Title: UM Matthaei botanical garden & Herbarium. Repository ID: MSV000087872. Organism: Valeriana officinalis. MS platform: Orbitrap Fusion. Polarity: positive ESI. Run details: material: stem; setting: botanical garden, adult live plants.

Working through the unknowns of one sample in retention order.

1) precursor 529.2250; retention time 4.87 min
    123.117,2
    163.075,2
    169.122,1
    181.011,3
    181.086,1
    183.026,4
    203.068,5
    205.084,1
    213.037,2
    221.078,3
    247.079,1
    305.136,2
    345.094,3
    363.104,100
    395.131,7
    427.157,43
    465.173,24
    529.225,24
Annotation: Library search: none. Formula: undetermined.

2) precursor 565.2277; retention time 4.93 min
    85.029,6 C4H5O2+
    93.070,5 C7H9+
    107.086,9 C8H11+
    109.029,8 C6H5O2+
    117.070,6 C9H9+
    119.086,15 C9H11+
    127.039,17 C6H7O3+
    135.080,35 C9H11O+
    145.065,9 C10H9O+
    161.059,9 C10H9O2+
    163.075,100 C10H11O2+
    181.086,21 C10H13O3+
    187.059,10 C8H11O5+
    205.070,6 C8H13O6+
    343.155,9 C20H23O5+
    361.164,6 C20H25O6+
    383.134,13 C18H23O9+
    565.225,15 precursor
Annotation: Best ion formula, uncertain: C28H37O12+. Estimated probability 0.79.

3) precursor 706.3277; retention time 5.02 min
    57.034,2
    75.045,3
    93.070,10 C7H9+
    109.102,2
    121.101,100 C9H13+
    123.117,3
    125.060,1
    137.096,9 C9H13O+
    149.096,60 C10H13O+
    155.107,1
    165.091,13 C10H13O2+
    167.107,56 C10H15O2+
    169.122,2
    183.101,16 C10H15O3+
    201.112,11 C10H17O4+
    349.201,21 C20H29O5+
    349.240,2
    673.401,2
Annotation: C32H52NO16+; most likely C32H48O16 as [M+NH4]+. No structure assigned. Estimated probability 0.81.

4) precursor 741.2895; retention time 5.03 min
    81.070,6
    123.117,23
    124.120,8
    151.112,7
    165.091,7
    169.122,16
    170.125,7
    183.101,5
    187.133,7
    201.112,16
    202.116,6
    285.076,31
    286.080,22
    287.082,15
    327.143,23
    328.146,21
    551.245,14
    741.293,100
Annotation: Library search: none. Formula: undetermined. By mass alone: 151.112 C10H15O+, 123.117 C9H15+, 81.070 C6H9+.

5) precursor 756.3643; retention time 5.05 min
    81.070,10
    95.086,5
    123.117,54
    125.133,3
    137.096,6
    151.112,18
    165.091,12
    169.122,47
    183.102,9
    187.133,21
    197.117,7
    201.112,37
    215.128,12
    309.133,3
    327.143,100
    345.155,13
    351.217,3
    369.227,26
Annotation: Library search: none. Formula candidates: C33H58NO18+ 0.74. Top candidate: [M+NH4]+ of C33H54O18. If C33H58NO18+: fragments: 369.227 C20H33O6+, 345.155 C16H25O8+, 327.143 C16H23O7+, 215.128 C11H19O4+, 201.112 C10H17O4+, 197.117 C11H17O3+, 187.133 C10H19O3+, 183.102 C10H15O3+, 169.122 C10H17O2+, 165.091 C10H13O2+, 151.112 C10H15O+, 137.096 C9H13O+, 123.117 C9H15+, 95.086 C7H11+, 81.070 C6H9+.

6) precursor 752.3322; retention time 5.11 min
    57.034,2
    75.045,2
    93.070,9 C7H9+
    97.029,2
    109.102,2
    121.101,100 C9H13+
    131.086,1
    137.096,9 C9H13O+
    149.096,63 C10H13O+
    161.045,2
    165.091,18 C10H13O2+
    167.107,62 C10H15O2+
    183.101,16 C10H15O3+
    201.112,12 C10H17O4+
    211.096,5 C11H15O4+
    263.138,2
    349.201,28 C20H29O5+
    509.238,3
Annotation: C33H54NO18+; most likely C33H50O18 as [M+NH4]+. No structure assigned. This scan alone may not settle the call. Estimated probability 0.72.

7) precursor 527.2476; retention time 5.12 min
    69.071,6 C5H9+
    81.070,24 C6H9+
    95.086,11 C7H11+
    121.101,5 C9H13+
    123.117,100 C9H15+
    125.132,6 C9H17+
    137.096,5 C9H13O+
    141.127,8 C9H17O+
    151.112,30 C10H15O+
    165.091,8 C10H13O2+
    169.122,57 C10H17O2+
    183.102,4 C10H15O3+
    187.133,26 C10H19O3+
    197.117,6 C11H17O3+
    243.049,6
    245.062,8
    327.144,95 C16H23O7+
    425.142,49
Annotation: Best ion formula, uncertain: C26H39O11+. Estimated probability 0.82.

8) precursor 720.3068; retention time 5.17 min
    57.034,2
    75.045,2
    93.070,11 C7H9+
    97.029,3
    107.086,2
    109.101,3
    121.101,100 C9H13+
    137.096,9 C9H13O+
    149.096,66 C10H13O+
    161.044,2
    165.091,20 C10H13O2+
    167.107,58 C10H15O2+
    183.101,13 C10H15O3+
    201.112,12 C10H17O4+
    211.096,6 C11H15O4+
    349.200,19 C20H29O5+
    509.243,3
    601.807,2
Annotation: C32H50NO17+; most likely C32H46O17 as [M+NH4]+. No structure assigned. Estimated probability 0.82.

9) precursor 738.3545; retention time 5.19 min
    81.070,18 C6H9+
    95.086,9 C7H11+
    121.101,6 C9H13+
    123.117,85 C9H15+
    137.096,11 C9H13O+
    141.127,4 C9H17O+
    151.112,28 C10H15O+
    165.091,20 C10H13O2+
    169.122,64 C10H17O2+
    183.102,12 C10H15O3+
    187.133,25 C10H19O3+
    197.117,11 C11H17O3+
    201.112,44 C10H17O4+
    215.128,10 C11H19O4+
    309.132,5 C16H21O6+
    327.144,100 C16H23O7+
    345.154,10 C16H25O8+
    369.227,20 C20H33O6+
Annotation: C33H56NO17+; most likely C33H52O17 as [M+NH4]+. No structure assigned. Estimated probability 0.79.

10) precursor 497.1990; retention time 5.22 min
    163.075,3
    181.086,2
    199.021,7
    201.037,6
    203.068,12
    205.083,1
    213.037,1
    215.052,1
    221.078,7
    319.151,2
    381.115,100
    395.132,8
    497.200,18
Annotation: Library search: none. Formula candidates: C22H34NaO11+ 0.62. Top candidate: [M+Na]+ of C22H34O11. If C22H34NaO11+: peaks explained: 395.132 C17H24NaO9+, 381.115 C16H22NaO9+, 221.078 C10H14NaO4+, 203.068 C10H12NaO3+, 201.037 C6H10NaO6+, 199.021 C6H8NaO6+.

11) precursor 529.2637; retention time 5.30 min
    67.055,5 C5H7+
    81.070,36 C6H9+
    93.070,6 C7H9+
    95.086,9 C7H11+
    97.029,6 C5H5O2+
    97.102,6 C7H13+
    109.101,6 C8H13+
    123.117,100 C9H15+
    133.101,4 C10H13+
    137.096,18 C9H13O+
    141.127,6 C9H17O+
    151.112,29 C10H15O+
    165.091,28 C10H13O2+
    169.122,54 C10H17O2+
    183.102,17 C10H15O3+
    187.133,31 C10H19O3+
    201.112,23 C10H17O4+
    211.097,9 C11H15O4+
Annotation: C26H41O11+; most likely C26H40O11 as [M+H]+. No structure assigned. Estimated probability 0.81.

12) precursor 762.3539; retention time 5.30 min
    93.070,13 C7H9+
    121.101,100 C9H13+
    137.096,5 C9H13O+
    141.088,4
    149.096,78 C10H13O+
    165.091,19 C10H13O2+
    167.107,50 C10H15O2+
    183.102,17 C10H15O3+
    201.113,14 C10H17O4+
    211.097,5 C11H15O4+
    335.358,8
    349.201,29 C20H29O5+
    527.758,5
    566.692,5
    643.617,5
    698.153,5
    746.435,5
    762.346,19
Annotation: C35H56NO17+; most likely C35H52O17 as [M+NH4]+. No structure assigned. Estimated probability 0.82.

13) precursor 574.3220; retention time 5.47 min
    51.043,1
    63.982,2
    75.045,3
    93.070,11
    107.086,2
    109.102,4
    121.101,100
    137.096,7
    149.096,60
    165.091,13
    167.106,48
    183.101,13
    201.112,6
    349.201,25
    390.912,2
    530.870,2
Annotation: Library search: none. Formula candidates: C28H48NO11+ 0.84. If C28H48NO11+: fragment formulas: 349.201 C20H29O5+, 201.112 C10H17O4+, 183.101 C10H15O3+, 167.106 C10H15O2+, 165.091 C10H13O2+, 149.096 C10H13O+, 137.096 C9H13O+, 121.101 C9H13+, 93.070 C7H9+.

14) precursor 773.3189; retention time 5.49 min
    477.171,3
    533.236,4
    551.246,78
    579.240,4
    581.253,1
    595.235,5
    635.228,3
    645.249,2
    663.263,2
    681.276,2
    691.258,5 C34H43O15+
    709.267,100 C34H45O16+
    741.294,13 C35H49O17+
    773.320,60 precursor
Annotation: Best ion formula, uncertain: C36H53O18+. This scan alone may not settle the call. Estimated probability 0.62.

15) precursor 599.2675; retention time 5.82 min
    58.028,2
    165.041,3
    212.755,3
    335.401,7
    391.209,47 C20H32NaO6+
    392.246,4
    497.796,3
    549.230,32
    567.239,5
    581.258,7 C27H42NaO12+
    599.267,100 precursor
Annotation: Best ion formula, uncertain: C27H44NaO13+. Estimated probability 0.80.
